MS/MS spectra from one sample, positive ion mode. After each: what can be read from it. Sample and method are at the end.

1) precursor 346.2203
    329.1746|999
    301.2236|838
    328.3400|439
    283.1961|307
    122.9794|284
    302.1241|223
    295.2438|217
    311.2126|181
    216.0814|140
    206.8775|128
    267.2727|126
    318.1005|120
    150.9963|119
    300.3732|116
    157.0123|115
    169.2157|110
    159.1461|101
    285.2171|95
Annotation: No confident match or formula. Retention time: 0.5 min.

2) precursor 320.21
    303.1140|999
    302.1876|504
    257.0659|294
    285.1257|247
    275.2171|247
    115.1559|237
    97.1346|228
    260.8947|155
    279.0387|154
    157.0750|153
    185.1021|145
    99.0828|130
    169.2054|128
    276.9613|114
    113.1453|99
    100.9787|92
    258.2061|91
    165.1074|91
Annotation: Low-mass fragments fit 157.0750 C10H9N2+. Retention time: 0.6 min.

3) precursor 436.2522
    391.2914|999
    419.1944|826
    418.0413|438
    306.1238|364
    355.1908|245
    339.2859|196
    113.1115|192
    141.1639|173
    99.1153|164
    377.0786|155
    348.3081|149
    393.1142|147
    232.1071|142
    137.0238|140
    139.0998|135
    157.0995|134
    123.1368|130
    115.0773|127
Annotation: Low-mass fragments fit 157.0995 C12H13+. Retention time: 0.8 min.

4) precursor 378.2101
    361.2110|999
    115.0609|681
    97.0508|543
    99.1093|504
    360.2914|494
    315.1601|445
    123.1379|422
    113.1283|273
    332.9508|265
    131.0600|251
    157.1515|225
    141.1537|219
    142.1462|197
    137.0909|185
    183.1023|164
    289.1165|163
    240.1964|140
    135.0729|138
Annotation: Low-mass fragments fit 131.0600 C8H7N2+. Retention time: 1.2 min.

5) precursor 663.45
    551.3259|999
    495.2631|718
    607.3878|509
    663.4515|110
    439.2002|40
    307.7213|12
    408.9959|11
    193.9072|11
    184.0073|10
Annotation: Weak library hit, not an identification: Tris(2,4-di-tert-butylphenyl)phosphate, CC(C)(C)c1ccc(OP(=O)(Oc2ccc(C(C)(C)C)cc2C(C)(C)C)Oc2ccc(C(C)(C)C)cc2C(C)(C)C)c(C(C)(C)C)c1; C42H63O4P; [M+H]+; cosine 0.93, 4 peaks. Retention time: 1.6 min.

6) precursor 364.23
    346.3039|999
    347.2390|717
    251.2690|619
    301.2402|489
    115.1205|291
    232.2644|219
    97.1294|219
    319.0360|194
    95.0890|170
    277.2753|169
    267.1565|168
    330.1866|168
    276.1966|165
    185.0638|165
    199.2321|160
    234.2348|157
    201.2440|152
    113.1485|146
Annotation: Unknown. Retention time: 1.7 min.

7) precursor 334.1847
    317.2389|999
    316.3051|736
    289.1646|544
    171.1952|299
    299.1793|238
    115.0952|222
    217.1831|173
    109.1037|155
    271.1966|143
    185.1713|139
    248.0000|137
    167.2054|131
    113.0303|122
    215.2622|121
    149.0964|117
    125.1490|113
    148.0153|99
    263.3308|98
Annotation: Not annotated. Retention time: 2.3 min.

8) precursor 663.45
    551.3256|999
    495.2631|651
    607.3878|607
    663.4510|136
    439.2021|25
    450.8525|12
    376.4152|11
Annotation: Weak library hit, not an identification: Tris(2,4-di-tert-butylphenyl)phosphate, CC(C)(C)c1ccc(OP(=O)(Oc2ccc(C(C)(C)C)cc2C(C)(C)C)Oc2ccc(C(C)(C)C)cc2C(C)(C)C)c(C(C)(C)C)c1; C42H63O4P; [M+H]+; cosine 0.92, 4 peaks. Retention time: 2.6 min.

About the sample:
Organism or sample type: Homo sapiens
MS platform: LTQ Orbitrap Velos
Sample: material: primary human microvascular endothelial cells; extract: MPLEx chloroform phase (lipids); method: lipidomics, positive mode, HSS T3 column, LTQ Orbitrap Velos; time: 12 h; treatment: mock infection
Dataset: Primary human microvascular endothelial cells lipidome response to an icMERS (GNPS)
